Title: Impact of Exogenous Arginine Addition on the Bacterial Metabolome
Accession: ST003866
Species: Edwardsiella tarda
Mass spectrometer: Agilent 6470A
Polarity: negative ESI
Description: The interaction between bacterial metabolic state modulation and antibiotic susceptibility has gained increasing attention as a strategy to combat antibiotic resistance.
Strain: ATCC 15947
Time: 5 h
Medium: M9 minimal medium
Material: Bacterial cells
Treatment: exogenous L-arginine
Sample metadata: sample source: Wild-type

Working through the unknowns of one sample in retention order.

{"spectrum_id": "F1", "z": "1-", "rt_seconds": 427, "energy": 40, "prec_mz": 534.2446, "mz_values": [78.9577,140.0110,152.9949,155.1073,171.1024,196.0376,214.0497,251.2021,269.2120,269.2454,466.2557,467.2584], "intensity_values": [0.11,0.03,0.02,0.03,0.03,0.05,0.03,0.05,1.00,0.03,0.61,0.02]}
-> Probably PE 16:0, C21H42NO8P, as [M-H+HCOONa]-. This ion alone may not settle the call.

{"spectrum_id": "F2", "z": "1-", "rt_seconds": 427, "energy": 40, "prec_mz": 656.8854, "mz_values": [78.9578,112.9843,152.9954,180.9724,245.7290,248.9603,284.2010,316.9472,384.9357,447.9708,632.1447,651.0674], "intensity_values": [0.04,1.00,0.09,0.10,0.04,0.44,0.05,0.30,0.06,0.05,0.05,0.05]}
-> Likely inorganic or metal-containing ion.

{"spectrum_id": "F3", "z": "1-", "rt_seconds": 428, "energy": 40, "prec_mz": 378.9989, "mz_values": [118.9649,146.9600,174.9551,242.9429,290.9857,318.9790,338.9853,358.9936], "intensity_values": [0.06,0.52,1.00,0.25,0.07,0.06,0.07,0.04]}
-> Likely inorganic or metal-containing ion. The spectrum may be mixed.

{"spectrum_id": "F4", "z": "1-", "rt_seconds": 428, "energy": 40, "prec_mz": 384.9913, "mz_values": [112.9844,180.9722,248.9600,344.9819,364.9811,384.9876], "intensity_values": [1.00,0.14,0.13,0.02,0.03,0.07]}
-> Likely inorganic or metal-containing ion. The spectrum may be mixed.

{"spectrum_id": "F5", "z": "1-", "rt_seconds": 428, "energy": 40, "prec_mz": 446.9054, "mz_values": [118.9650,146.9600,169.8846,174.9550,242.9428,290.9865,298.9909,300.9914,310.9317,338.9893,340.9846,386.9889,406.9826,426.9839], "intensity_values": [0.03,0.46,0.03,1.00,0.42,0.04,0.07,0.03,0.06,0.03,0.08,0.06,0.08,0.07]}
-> Likely inorganic or metal-containing ion.

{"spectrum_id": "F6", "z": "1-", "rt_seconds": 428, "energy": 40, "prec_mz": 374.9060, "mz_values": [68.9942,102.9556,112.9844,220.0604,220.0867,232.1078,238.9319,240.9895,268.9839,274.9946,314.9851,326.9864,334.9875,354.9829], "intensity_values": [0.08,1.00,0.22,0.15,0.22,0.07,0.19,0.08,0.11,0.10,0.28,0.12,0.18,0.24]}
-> Likely inorganic or metal-containing ion. A better scan would help confirm this. The spectrum may be mixed.

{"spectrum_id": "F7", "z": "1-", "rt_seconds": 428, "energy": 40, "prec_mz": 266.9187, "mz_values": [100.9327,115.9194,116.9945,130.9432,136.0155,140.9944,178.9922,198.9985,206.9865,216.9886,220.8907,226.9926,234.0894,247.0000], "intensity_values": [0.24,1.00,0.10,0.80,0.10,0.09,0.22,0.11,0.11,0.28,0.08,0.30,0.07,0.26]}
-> Likely metal adduct ion. The spectrum may be mixed.

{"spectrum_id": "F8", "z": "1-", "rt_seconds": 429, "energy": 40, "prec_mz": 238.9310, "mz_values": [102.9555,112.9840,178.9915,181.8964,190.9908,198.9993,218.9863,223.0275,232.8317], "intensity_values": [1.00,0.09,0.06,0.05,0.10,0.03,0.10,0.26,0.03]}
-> Likely salt cluster ion: C3H3O6ClNa3-.

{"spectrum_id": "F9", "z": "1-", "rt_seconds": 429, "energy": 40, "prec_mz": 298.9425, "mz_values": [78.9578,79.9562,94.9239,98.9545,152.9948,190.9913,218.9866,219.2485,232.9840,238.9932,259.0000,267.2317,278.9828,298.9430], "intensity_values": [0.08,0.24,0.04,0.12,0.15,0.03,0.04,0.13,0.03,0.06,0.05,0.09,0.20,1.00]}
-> Likely inorganic or metal-containing ion. A better scan would help confirm this.

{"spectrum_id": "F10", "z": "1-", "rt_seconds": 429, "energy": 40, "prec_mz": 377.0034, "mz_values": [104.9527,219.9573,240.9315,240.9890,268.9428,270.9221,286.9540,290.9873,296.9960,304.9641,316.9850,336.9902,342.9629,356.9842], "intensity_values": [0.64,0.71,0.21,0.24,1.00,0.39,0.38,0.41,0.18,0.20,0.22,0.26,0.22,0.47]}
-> Likely inorganic or metal-containing ion. The spectrum may be mixed.

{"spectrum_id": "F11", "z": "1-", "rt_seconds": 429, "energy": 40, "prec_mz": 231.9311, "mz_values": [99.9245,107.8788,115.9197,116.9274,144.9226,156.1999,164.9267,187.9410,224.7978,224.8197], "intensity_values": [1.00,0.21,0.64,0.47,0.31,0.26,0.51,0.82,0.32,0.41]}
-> Likely inorganic or metal-containing ion.

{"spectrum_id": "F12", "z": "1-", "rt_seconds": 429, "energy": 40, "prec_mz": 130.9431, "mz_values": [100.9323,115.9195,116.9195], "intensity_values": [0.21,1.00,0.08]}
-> Likely inorganic or metal-containing ion.

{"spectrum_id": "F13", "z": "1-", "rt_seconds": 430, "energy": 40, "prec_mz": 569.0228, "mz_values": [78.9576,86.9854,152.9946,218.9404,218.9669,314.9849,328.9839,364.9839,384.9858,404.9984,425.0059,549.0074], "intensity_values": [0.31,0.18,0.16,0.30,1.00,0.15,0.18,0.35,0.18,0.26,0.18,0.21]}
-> Likely inorganic or metal-containing ion.

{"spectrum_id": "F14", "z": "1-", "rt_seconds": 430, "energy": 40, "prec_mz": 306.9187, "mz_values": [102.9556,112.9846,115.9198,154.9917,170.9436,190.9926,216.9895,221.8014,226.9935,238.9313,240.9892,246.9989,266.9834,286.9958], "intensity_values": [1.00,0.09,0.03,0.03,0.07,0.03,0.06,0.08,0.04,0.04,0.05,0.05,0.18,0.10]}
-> Likely inorganic or metal-containing ion.

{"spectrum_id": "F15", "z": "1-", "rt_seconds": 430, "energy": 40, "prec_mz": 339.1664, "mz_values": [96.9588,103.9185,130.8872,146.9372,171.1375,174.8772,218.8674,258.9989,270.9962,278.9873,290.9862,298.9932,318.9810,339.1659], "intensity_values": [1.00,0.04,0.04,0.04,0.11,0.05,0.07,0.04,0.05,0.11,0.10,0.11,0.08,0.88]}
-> Likely formula C15H32O4S2 ([M-H]-, ion C15H31O4S2-). A better scan would help confirm this. The spectrum may be mixed.
Structure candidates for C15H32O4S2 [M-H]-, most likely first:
- CCCCCCCCCCCCSCCCOS(=O)(=O)O (in silico), p=14%
- not listed, p=86%

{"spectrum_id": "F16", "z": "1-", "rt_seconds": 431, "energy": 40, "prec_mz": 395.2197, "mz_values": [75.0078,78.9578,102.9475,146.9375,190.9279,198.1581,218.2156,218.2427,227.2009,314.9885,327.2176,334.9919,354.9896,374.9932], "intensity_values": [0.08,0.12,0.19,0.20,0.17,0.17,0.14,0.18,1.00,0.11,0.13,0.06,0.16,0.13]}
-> Likely formula C18H37O7P ([M-H]-, ion C18H36O7P-). The spectrum may be mixed.

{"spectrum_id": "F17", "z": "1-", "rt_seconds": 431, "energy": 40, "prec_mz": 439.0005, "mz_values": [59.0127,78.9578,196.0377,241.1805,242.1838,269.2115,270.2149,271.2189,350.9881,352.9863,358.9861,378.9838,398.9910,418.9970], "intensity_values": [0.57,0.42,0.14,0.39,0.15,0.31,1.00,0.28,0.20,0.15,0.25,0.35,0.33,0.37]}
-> No annotation. The spectrum may be mixed.

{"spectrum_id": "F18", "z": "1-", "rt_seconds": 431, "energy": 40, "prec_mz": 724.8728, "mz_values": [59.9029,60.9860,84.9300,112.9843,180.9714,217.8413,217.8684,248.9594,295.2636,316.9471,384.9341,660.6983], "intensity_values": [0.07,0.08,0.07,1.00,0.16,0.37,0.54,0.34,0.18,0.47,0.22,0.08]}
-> Likely salt cluster ion: C11H7O18F6Na8-.

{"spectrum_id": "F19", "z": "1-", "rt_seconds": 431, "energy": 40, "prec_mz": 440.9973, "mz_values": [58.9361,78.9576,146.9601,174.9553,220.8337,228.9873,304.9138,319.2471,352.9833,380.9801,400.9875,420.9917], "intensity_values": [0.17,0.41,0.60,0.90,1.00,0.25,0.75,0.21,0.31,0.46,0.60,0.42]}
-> Likely inorganic or metal-containing ion. The spectrum may be mixed.

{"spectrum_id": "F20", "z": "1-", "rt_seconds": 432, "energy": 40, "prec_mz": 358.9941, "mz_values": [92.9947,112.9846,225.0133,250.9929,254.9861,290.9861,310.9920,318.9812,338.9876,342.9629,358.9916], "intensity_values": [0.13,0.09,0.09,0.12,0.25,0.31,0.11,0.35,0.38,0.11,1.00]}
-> Likely inorganic or metal-containing ion. A better scan would help confirm this.

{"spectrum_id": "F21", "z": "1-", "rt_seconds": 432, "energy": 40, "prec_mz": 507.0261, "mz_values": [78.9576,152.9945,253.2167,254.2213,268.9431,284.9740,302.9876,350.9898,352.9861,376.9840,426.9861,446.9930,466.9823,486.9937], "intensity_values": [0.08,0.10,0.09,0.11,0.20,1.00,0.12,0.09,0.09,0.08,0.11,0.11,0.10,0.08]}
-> Likely inorganic or metal-containing ion. A better scan would help confirm this. The spectrum may be mixed.

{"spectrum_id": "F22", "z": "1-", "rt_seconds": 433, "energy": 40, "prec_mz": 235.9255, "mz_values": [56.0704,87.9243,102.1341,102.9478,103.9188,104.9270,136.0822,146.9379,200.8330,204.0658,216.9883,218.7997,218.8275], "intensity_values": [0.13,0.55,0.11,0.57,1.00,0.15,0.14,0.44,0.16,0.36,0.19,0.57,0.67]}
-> Likely inorganic or metal-containing ion.

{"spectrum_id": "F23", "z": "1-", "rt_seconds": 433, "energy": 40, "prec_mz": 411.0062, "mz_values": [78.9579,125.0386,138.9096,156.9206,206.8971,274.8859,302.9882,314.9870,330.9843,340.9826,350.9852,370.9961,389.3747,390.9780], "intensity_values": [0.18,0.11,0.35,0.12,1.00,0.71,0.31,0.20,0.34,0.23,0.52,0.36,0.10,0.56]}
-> Likely inorganic or metal-containing ion. The spectrum may be mixed.

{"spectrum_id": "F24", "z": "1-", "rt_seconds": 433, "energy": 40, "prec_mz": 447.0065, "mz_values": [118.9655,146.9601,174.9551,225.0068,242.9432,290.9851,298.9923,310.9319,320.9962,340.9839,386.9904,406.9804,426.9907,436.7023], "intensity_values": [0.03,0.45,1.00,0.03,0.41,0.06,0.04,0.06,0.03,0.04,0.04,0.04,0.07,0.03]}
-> Likely inorganic or metal-containing ion. The spectrum may be mixed.

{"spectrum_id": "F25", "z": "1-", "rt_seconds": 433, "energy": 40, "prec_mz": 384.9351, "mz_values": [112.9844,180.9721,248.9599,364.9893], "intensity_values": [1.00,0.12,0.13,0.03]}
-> Likely salt cluster ion: C6O6F9Na2-.

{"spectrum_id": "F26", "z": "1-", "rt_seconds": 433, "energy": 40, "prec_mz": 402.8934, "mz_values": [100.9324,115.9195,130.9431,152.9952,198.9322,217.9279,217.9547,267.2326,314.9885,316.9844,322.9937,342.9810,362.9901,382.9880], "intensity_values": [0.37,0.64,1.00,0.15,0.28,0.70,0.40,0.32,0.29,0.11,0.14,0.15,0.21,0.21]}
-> Likely inorganic or metal-containing ion. The spectrum may be mixed.

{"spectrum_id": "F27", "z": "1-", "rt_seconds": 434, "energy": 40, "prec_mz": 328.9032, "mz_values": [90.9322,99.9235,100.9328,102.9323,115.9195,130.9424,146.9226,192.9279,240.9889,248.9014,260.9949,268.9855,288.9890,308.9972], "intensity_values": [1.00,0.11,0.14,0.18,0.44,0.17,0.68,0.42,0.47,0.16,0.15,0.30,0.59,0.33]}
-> Likely inorganic or metal-containing ion. The spectrum may be mixed.

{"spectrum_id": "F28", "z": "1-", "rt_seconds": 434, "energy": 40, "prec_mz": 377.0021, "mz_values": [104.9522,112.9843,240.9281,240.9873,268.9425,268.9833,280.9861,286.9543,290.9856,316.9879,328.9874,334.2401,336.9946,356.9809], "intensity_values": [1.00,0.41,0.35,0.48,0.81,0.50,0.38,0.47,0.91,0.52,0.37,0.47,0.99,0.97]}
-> Likely inorganic or metal-containing ion. The spectrum may be mixed.

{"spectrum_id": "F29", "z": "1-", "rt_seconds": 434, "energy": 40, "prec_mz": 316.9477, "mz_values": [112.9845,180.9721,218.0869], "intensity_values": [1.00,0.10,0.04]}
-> Likely salt cluster ion: C5HO6F6Na2-.
